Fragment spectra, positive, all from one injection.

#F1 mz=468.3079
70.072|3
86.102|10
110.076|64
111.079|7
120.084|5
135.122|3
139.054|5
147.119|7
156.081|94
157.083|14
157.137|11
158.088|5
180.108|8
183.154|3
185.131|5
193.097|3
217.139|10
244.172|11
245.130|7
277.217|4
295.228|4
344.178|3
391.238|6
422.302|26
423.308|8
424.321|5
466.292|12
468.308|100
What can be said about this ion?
Likely formula C24H41N3O6 ([M+H]+, ion C24H42N3O6+). A better scan would help confirm this. (p = 0.74). Eluted at 4.3 min.
Peak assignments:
- 139.054 C11H7+
- 156.081 C11H10N+
- 244.172 C16H22NO+
- 245.130 C14H17N2O2+
- 422.302 C23H40N3O4+ loss of CH2O2
- 424.321 C23H42N3O4+ loss of CO2
- 468.308 C24H42N3O6+ precursor

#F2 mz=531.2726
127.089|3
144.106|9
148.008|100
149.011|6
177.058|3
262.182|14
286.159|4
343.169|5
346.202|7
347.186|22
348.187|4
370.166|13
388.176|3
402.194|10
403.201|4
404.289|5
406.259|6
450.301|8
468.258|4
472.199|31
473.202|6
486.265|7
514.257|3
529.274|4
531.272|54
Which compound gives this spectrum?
Likely formula C23H44N2O8S ([M+Na]+, ion C23H44N2NaO8S+). (p = 0.87). Eluted at 4.4 min.
Possible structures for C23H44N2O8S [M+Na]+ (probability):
- C[N+](C)(C)CC(CC(=O)[O-])OC(=O)CCCCCCCCCCCCC(=O)NCCS(=O)(=O)O (in silico) 20%
- not listed 80%
Peak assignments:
- 148.008 C4H6NO3S+
- 262.182 C16H24NO2+
- 370.166 C16H29NNaO5S+ loss of C7H15NO3
- 402.194 C17H33NNaO6S+ loss of C6H11NO2
- 406.259 C21H37NNaO5+ loss of C2H7NO3S
- 468.258 C22H39NNaO8+ loss of CH5NS
- 472.199 C20H35NNaO8S+ loss of C3H9N
- 531.272 C23H44N2NaO8S+ precursor

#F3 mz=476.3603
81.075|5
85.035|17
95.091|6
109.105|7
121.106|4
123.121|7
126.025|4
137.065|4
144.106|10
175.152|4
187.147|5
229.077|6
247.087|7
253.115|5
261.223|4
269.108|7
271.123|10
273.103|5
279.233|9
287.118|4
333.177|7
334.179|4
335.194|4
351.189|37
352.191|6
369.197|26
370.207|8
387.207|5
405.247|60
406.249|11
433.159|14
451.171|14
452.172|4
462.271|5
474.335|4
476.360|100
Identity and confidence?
Ion formula probably C25H50NO7+. Much of the strong signal is not assigned to this ion. Eluted at 4.4 min.

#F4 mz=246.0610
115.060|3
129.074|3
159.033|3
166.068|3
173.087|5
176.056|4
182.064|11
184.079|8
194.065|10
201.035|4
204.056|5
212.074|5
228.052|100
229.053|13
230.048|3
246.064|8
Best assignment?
Formula candidates: C9H12NO7+, score 0.79. If right, neutral C9H11NO7, [M+H]+. Precursor loses H2O to 228.052. Eluted at 4.4 min.

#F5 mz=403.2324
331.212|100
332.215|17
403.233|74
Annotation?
Likely formula C18H36O8 ([M+Na]+, ion C18H36NaO8+). (p = 0.85). Eluted at 4.5 min.
Possible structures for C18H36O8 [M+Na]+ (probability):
- CC(O)COC(C)COC(C)COC(C)COC(C)COCCC(=O)O 30%
- CCC(C)COCCOCCOCCOCCOCCOCCC(=O)O 12%
- CC(O)COC(C)COC(C)COC(C)COC(C)COC(C)C(=O)O (in silico) 3%
- not listed 55%

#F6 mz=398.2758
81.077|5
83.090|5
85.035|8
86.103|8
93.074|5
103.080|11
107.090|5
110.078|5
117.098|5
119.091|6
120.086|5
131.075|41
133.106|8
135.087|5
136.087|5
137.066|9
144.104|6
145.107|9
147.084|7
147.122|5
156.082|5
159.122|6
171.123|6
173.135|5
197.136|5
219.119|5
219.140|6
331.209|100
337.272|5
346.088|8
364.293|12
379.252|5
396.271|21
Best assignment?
Ion formula probably C18H40NO8+. This ion alone may not settle the call. Eluted at 4.5 min.

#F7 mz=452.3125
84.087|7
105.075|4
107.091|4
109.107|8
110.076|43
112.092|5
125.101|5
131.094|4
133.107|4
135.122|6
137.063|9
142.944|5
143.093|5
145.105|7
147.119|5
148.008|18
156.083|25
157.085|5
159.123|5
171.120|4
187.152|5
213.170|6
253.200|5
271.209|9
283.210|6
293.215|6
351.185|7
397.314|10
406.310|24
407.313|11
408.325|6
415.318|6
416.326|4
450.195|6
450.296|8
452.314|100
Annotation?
Ion formula probably C24H42N3O5+. A better scan would help confirm this. Eluted at 4.6 min.

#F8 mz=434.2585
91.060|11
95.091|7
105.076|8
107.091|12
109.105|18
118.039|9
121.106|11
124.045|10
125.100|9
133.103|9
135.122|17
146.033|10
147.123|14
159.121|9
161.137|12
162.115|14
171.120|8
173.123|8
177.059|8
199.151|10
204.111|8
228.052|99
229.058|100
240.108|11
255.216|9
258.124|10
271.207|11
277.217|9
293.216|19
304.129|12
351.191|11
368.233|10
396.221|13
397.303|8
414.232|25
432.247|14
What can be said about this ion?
Formula candidates: C21H40NO6S+, score 0.26. Eluted at 4.6 min.

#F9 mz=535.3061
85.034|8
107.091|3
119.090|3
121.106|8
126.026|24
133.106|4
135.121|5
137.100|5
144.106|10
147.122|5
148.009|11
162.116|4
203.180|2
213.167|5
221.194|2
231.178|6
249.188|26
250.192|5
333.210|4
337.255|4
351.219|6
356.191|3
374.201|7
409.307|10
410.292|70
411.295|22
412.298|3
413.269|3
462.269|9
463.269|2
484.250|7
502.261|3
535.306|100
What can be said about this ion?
Ion formula probably C25H47N2O8S+. (p = 0.64). Eluted at 4.7 min.
Possible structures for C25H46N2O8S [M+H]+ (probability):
- C[N+](C)(C)CC(CC(=O)[O-])OC(=O)CCCCCCCC=CCCCCCC(=O)NCCS(=O)(=O)O (in silico) 22%
- not listed 78%
Peak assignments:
- 126.026 C5H6N2S+•
- 133.106 C7H17S+
- 147.122 C8H19S+
- 333.210 C17H33O4S+
- 351.219 C20H31O5+ loss of C5H16N2O3S
- 356.191 C18H30NO4S+ loss of C7H17NO4
- 374.201 C18H32NO5S+ loss of C7H15NO3
- 409.307 C23H41N2O4+ loss of C2H6O4S
- 410.292 C23H40NO5+ loss of C2H7NO3S
- 484.250 C25H40O7S+•
- 535.306 C25H47N2O8S+ precursor

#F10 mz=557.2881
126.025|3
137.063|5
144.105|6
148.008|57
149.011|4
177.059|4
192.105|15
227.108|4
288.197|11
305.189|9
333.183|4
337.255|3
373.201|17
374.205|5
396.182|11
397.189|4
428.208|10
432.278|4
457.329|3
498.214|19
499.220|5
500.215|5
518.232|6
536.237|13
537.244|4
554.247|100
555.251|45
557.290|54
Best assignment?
Ion formula probably C25H46N2NaO8S+. This ion alone may not settle the call. Eluted at 4.7 min.

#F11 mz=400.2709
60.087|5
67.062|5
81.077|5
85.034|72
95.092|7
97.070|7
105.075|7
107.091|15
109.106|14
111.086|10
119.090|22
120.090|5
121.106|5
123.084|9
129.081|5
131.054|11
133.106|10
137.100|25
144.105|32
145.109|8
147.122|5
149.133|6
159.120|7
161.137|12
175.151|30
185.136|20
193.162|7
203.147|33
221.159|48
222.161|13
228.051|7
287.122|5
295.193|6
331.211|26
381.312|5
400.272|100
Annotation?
Ion formula probably C21H38NO6+. A better scan would help confirm this. Much of the strong signal is not assigned to this ion. Eluted at 4.7 min.

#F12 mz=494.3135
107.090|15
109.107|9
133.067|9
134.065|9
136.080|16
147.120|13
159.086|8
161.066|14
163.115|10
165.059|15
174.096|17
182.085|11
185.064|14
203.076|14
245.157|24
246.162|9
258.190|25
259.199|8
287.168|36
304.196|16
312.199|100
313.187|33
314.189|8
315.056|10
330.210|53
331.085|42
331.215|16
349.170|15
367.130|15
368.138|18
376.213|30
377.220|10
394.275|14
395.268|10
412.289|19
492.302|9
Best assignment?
Ion formula probably C27H44NO7+. This spectrum alone may not be enough to confirm it. Eluted at 4.8 min.

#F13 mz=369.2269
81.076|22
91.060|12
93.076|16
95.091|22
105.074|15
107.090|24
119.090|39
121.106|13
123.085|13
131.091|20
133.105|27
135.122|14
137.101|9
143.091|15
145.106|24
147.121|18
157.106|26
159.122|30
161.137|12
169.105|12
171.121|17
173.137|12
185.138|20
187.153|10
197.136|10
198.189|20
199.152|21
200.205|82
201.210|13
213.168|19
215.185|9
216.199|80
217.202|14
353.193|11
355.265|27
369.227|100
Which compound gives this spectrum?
Ion formula C18H34NaO6+; adduct and structure open. This ion alone may not settle the call. Much of the strong signal is not assigned to this ion. Eluted at 4.8 min.

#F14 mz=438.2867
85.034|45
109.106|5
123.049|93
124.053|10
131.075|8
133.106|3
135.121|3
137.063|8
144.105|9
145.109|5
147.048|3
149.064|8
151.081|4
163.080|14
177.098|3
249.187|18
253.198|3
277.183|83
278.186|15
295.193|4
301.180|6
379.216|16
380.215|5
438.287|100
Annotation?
Ion formula probably C24H40NO6+. A better scan would help confirm this. Eluted at 4.8 min.

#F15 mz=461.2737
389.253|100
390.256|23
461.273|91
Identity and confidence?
Likely formula C21H42O9 ([M+Na]+, ion C21H42NaO9+). (p = 0.78). Eluted at 4.8 min.
Possible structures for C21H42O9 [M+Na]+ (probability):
- CC(O)COC(C)COC(C)COC(C)COC(C)COC(C)COCCC(=O)O 24%
- CC(O)COC(C)COC(C)COC(C)COC(C)COC(C)COC(C)C(=O)O (in silico) 11%
- not listed 65%
Peak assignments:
- 389.253 C18H38NaO7+ loss of C3H4O2
- 461.273 C21H42NaO9+ precursor

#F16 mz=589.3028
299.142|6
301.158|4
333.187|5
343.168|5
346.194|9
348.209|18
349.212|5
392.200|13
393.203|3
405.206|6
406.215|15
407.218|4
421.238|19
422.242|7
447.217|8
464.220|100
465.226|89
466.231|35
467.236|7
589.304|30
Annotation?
Likely formula C33H40N4O6 ([M+H]+, ion C33H41N4O6+). Likely class: Tetrapyrroles and derivatives. (p = 0.87). Eluted at 4.9 min.
Possible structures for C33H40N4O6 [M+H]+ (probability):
- CC=C1C(=CC2=NC(=Cc3[nH]c(CC4NC(=O)C(CC)=C4C)c(C)c3CCC(=O)O)C(CCC(=O)O)=C2C)NC(=O)C1C (in silico) 13%
- not listed 87%
Peak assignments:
- 299.142 C17H19N2O3+
- 333.187 C23H25O2+
- 343.168 C19H23N2O4+
- 346.194 C22H24N3O+
- 348.209 C22H26N3O+
- 392.200 C23H26N3O3+ loss of C10H15NO3
- 406.215 C24H28N3O3+ loss of C9H13NO3
- 464.220 C26H30N3O5+ loss of C7H11NO
- 589.304 C33H41N4O6+ precursor

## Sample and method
Sample origin: Mus musculus
MS platform: impact
Preparation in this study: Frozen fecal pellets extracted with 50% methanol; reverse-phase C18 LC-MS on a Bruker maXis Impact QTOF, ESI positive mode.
Sample: material: feces; method: LC-MS C18 positive ESI, maXis Impact; health: Chagas disease (infected); extract: 50% methanol; latitude and longitude as deposited: 32.84 N, 117.26 W; time: day 0 post-infection; infection phase: pre; treatment: Trypanosoma cruzi infection (CL+Luc)
Keywords: Chagas, fecal, Trypanosoma cruzi
